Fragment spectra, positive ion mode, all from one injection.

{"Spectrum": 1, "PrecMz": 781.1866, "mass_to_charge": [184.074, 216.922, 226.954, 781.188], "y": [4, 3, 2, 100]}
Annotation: Reads as siloxane background ion. A better scan would help confirm this. RT 628 s.

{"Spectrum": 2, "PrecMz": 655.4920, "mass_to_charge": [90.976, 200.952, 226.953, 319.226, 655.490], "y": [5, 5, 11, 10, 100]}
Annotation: Best ion formula, uncertain: C39H68NaO6+. A better scan would help confirm this. RT 636 s.

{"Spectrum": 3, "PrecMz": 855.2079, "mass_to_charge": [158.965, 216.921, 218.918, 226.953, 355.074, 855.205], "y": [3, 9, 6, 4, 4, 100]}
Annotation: Reads as siloxane background ion. A better scan would help confirm this. RT 655 s.

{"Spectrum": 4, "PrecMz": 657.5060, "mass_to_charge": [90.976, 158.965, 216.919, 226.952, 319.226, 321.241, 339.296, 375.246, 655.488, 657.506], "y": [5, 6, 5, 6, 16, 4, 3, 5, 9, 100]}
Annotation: Best ion formula, uncertain: C39H70NaO6+. RT 659 s.

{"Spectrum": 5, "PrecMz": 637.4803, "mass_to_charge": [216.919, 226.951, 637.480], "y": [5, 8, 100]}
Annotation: Best ion formula, uncertain: C39H66NaO5+. A better scan would help confirm this. RT 668 s.

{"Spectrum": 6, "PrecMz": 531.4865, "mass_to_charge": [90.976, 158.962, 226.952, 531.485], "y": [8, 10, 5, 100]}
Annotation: The ion is C32H64N2NaO2+. This ion alone may not settle the call. RT 669 s.

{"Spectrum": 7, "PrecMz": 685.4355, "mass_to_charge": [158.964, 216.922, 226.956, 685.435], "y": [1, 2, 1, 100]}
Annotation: The ion is C42H63NaO4P+. This ion alone may not settle the call. RT 702 s.

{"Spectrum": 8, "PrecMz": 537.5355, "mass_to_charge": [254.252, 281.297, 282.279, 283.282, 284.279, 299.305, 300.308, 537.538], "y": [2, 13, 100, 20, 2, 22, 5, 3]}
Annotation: Tentatively N-[2-(hexadecanoylamino)ethyl]hexadecanamide, CCCCCCCCCCCCCCCC(=O)NCCNC(=O)CCCCCCCCCCCCCCC or a related isomer (C34H68N2O2, [M+H]+). Likely class: Fatty Acyls. RT 717 s.
Structure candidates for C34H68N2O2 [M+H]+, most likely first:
- N-[2-(hexadecanoylamino)ethyl]hexadecanamide, CCCCCCCCCCCCCCCC(=O)NCCNC(=O)CCCCCCCCCCCCCCC (0.68)
- something else (0.32)
Annotated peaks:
- 282.279 C18H36NO+
- 299.305 C18H39N2O+
- 537.538 C34H69N2O2+ (precursor)

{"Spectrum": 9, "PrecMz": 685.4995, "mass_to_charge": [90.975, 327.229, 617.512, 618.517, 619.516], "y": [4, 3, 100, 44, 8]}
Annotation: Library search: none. Formula candidates: C40H70NaO7+ (79% of fragment height). RT 748 s.

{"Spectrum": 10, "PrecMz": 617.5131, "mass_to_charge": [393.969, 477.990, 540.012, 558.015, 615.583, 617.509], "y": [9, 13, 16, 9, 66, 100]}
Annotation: Reads as inorganic or metal-containing ion. A better scan would help confirm this. RT 748 s.

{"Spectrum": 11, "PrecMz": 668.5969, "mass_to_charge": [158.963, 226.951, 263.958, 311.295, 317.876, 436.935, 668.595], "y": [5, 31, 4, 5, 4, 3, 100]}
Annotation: The ion is C42H79NNaO3+. This ion alone may not settle the call. RT 781 s.

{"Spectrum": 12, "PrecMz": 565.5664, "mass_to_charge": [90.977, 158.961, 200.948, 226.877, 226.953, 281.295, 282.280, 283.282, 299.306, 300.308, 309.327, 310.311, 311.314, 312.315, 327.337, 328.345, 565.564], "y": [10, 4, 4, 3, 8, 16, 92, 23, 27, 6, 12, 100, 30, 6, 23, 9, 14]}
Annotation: The ion is C36H73N2O2+. A better scan would help confirm this. RT 786 s.

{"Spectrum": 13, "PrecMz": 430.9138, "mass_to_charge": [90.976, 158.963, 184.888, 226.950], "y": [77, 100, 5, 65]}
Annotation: Likely salt cluster ion: C6H6O12Na7+. RT 791 s.

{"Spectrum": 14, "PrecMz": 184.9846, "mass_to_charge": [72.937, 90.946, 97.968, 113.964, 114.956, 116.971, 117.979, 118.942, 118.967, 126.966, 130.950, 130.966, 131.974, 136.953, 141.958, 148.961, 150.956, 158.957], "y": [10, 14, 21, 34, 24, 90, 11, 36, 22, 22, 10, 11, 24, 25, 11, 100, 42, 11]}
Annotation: Reads as inorganic or metal-containing ion. RT 796 s.

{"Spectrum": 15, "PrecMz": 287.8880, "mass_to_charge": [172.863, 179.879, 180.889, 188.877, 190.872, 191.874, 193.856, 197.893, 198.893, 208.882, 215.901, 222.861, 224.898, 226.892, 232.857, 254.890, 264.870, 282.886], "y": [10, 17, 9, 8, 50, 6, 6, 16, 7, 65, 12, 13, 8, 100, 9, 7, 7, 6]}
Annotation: Reads as inorganic or metal-containing ion. RT 799 s.

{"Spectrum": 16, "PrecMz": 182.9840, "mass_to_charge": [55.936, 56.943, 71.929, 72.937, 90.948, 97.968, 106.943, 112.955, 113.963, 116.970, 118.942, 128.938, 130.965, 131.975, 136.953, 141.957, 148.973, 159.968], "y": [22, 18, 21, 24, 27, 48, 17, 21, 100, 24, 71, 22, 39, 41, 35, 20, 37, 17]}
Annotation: Reads as inorganic or metal-containing ion. RT 804 s.

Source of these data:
Source given for the study: food metagenome
MS platform: maXis
Preparation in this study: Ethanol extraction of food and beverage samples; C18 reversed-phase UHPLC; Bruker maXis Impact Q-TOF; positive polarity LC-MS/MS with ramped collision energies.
Material: food and beverage
Extract: ethanol
Method: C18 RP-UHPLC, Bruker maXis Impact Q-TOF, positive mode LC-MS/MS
Dataset: Global Foodomics dataset 3500
Keywords: food
